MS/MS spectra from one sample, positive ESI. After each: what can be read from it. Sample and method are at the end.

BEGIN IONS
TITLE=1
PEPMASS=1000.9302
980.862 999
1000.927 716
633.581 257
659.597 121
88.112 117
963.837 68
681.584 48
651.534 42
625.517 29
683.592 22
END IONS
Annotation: Tentative composition C64H122NO6+. tR 10.9 min.

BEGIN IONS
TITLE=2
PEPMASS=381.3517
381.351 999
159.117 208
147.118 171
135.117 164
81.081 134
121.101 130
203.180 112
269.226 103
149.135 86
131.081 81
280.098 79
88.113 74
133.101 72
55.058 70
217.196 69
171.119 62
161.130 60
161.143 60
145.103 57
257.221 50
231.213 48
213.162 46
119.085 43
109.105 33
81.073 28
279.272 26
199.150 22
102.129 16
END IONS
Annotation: Tentative composition C28H45+. (p = 0.82). tR 11.0 min.
Annotated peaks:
119.085 = C9H11+
121.101 = C9H13+
133.101 = C10H13+
135.117 = C10H15+
147.118 = C11H15+
159.117 = C12H15+
199.150 = C15H19+
203.180 = C15H23+
217.196 = C16H25+
231.213 = C17H27+
269.226 = C20H29+
381.351 = C28H45+ precursor

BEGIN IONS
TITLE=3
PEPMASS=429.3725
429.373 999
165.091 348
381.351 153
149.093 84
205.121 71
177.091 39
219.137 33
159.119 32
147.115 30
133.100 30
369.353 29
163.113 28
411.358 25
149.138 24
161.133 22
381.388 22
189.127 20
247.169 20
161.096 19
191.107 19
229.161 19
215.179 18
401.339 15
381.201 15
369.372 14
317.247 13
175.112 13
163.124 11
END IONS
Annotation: Ion C29H49O2+, likely [M+H]+ of C29H48O2; structure open. (p = 0.82). tR 11.0 min.
Annotated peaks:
161.096 = C11H13O+
161.133 = C12H17+
165.091 = C10H13O2+
177.091 = C11H13O2+
189.127 = C13H17O+
191.107 = C12H15O2+
215.179 = C16H23+
219.137 = C14H19O2+
247.169 = C16H23O2+
369.353 = C27H45+ (loss of C2H4O2)
381.351 = C28H45+ (loss of CH4O2)
401.339 = C27H45O2+ (loss of C2H4)
429.373 = C29H49O2+ precursor
Candidates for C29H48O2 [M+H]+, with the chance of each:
CC(=CCCC(C)CCCC1(C)CCc2c(C)c(O)c(C)c(C)c2O1)CCCC(C)C: 0.26
CCC(CCC(C)C1CCC2C3C(=O)C=C4CC(O)CCC4(C)C3CCC12C)C(C)C: 0.07
C=C(C)C(CCC(C)CCCC(C)C)CCC1(C)CCc2c(C)c(O)c(C)c(C)c2O1: 0.04
something else: 0.63

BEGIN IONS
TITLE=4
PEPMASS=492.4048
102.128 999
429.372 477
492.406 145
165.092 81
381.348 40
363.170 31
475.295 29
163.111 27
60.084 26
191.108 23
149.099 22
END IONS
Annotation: Tentative composition C30H54NO4+. A better scan would help confirm this. (p = 0.72). tR 11.0 min.
Annotated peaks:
102.128 = C6H16N+
165.092 = C10H13O2+
429.372 = C29H49O2+ (loss of CH5NO2)
492.406 = C30H54NO4+ precursor

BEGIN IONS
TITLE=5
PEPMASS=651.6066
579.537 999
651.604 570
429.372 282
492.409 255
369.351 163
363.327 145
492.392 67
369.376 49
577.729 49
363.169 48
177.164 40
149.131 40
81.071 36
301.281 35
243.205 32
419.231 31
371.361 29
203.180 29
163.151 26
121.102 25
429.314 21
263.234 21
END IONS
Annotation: Tentative composition C45H79O2+. A better scan would help confirm this. Much of the strong signal is not assigned to this ion. tR 11.0 min.

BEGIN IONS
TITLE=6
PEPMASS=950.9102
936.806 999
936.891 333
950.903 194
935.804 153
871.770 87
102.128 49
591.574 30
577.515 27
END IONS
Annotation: Tentative composition C60H120NO6+. tR 11.0 min.

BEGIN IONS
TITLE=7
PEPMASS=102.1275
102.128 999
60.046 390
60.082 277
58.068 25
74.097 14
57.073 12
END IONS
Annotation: Tentative composition C6H16N+. tR 11.0 min.

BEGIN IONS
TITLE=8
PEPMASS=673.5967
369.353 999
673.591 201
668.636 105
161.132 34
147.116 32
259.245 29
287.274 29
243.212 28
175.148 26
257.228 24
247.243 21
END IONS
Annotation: Tentative composition C47H77O2+. This ion alone may not settle the call. (p = 0.63). tR 11.0 min.
Annotated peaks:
369.353 = C27H45+
673.591 = C47H77O2+ precursor

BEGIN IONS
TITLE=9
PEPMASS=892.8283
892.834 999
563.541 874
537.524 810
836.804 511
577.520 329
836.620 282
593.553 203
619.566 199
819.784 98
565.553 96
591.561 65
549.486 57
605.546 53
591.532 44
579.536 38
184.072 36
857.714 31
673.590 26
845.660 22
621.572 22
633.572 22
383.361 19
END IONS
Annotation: Tentative composition C56H110NO6+. (p = 0.62). tR 11.0 min.
Annotated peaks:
537.524 = C35H69O3+
549.486 = C35H65O4+
563.541 = C37H71O3+
565.553 = C37H73O3+
577.520 = C37H69O4+
579.536 = C37H71O4+
591.532 = C38H71O4+
593.553 = C38H73O4+
619.566 = C40H75O4+
819.784 = C53H103O5+ (loss of C3H7NO)
836.804 = C53H106NO5+ (loss of C3H4O)
892.834 = C56H110NO6+ precursor

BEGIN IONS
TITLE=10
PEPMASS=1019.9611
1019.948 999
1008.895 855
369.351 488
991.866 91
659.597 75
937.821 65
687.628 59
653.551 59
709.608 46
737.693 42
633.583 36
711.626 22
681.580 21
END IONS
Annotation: Tentative composition C72H123O2+. A better scan would help confirm this. tR 11.1 min.

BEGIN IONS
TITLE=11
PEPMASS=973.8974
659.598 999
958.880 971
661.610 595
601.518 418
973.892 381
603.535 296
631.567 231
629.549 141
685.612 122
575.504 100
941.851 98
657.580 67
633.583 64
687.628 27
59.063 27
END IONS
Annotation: Tentative composition C62H118NO6+. The selected precursor is its M+1 isotope peak. (p = 0.68). tR 11.1 min.

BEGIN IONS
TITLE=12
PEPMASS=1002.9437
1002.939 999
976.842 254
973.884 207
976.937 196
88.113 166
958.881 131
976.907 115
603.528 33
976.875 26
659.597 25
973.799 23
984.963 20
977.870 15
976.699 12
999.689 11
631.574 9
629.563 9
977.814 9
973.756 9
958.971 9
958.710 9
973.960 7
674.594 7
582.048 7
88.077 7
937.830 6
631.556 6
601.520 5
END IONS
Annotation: Tentative composition C64H124NO6+. tR 11.2 min.

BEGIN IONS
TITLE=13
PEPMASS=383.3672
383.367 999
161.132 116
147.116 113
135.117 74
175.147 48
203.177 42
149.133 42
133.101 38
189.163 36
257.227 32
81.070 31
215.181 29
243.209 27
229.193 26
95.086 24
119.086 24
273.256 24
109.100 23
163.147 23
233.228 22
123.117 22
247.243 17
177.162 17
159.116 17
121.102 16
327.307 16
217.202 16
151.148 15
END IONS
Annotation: The ion is C28H47+. Likely class: Steroids and steroid derivatives. (p = 1.00). tR 11.2 min.
Annotated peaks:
81.070 = C6H9+
95.086 = C7H11+
109.100 = C8H13+
119.086 = C9H11+
121.102 = C9H13+
123.117 = C9H15+
133.101 = C10H13+
135.117 = C10H15+
147.116 = C11H15+
149.133 = C11H17+
151.148 = C11H19+
159.116 = C12H15+
161.132 = C12H17+
163.147 = C12H19+
175.147 = C13H19+
189.163 = C14H21+
215.181 = C16H23+
233.228 = C17H29+
243.209 = C18H27+
247.243 = C18H31+
257.227 = C19H29+
273.256 = C20H33+
327.307 = C24H39+ (loss of C4H8)
383.367 = C28H47+ precursor
Candidates, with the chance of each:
Campesterol, CC(C)C(C)CCC(C)C1CCC2C3CC=C4CC(O)CCC4(C)C3CCC12C as [M+H-H2O]+: 0.30
6alpha-hydroxycampestanol, CC(C)C(C)CCC(C)C1CCC2C3CC(O)C4CC(O)CCC4(C)C3CCC12C as [M+H-2H2O]+: 0.04
something else: 0.66

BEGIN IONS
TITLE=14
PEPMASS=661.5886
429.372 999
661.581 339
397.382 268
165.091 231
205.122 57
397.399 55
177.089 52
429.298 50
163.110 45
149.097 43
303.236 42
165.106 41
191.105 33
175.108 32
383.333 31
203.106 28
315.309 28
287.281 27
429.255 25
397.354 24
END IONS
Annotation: Likely the lipid CE 17:0 (C44H78O2, [M+Na]+). This ion alone may not settle the call. (p = 0.78). tR 11.3 min.
Annotated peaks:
149.097 = C10H13O+
163.110 = C9H16NaO+
165.091 = C10H13O2+
177.089 = C9H14NaO2+
205.122 = C13H17O2+

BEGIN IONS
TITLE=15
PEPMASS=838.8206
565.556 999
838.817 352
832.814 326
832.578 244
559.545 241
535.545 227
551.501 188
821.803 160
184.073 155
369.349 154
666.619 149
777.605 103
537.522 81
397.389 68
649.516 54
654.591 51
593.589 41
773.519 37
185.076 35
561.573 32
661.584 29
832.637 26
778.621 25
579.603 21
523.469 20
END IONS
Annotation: Tentative composition C53H108NO5+. tR 11.3 min.

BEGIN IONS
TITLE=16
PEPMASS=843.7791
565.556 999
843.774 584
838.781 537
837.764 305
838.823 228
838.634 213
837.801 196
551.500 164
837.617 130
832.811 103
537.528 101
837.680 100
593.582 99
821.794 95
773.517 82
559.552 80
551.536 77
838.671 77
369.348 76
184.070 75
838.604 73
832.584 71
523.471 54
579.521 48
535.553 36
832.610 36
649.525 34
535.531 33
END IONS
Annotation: Tentative composition C53H104NaO5+. This ion alone may not settle the call. tR 11.3 min.

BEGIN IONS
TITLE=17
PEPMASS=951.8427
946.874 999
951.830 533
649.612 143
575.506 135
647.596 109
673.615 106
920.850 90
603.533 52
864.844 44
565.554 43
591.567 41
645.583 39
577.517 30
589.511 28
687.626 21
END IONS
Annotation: The ion is C60H112NaO6+. This ion alone may not settle the call. tR 11.3 min.

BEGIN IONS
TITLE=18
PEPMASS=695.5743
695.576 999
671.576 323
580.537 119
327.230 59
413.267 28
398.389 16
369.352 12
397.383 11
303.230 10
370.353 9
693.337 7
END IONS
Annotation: Likely the lipid CE 20:4 (C47H76O2, [M+Na]+). A better scan would help confirm this. (p = 0.73). tR 11.3 min.

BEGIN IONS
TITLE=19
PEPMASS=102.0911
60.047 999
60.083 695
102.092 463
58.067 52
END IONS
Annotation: Tentative composition C5H12NO+. tR 11.3 min.

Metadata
Organism: Mus musculus
Sample: material: plasma; treatment: maternal control diet plus BPA; time: 10 months
Study: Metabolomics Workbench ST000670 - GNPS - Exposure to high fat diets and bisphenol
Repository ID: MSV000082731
